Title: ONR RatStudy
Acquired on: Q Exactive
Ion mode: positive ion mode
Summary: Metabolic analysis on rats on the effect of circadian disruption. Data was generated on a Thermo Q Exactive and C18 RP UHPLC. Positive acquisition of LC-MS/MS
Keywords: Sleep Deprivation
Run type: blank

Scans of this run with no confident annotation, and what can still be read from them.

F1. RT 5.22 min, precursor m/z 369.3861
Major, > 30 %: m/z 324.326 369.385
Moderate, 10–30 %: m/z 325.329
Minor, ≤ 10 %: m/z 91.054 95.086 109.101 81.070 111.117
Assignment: Tentatively Stearamidopropyl dimethylamine, CCCCCCCCCCCCCCCCCC(=O)NCCCN(C)C or a related isomer (C23H48N2O, [M+H]+). Likely class: Fatty Acyls.
Possible structures for C23H48N2O [M+H]+ (probability): Stearamidopropyl dimethylamine, CCCCCCCCCCCCCCCCCC(=O)NCCCN(C)C 44% | N-[3-(dimethylamino)propyl]-16-methylheptadecanamide, CC(C)CCCCCCCCCCCCCCC(=O)NCCCN(C)C 3% | something else 53%
Peak assignments: 81.070: C6H9+ | 91.054: C7H7+ | 95.086: C7H11+ | 109.101: C8H13+ | 111.117: C8H15+ | 324.326: C21H42NO+ | 369.385: C23H49N2O+ precursor

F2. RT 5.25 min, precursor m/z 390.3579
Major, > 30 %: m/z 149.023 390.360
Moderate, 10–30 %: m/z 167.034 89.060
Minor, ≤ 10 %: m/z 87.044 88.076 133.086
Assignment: Not annotated.

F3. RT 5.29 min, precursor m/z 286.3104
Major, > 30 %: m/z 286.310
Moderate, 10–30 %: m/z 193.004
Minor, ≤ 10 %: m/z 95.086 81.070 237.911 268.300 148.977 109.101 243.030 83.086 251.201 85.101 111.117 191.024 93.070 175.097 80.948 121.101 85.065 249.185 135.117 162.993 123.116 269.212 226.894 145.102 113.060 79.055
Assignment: Likely formula C18H39NO ([M+H]+, ion C18H40NO+).
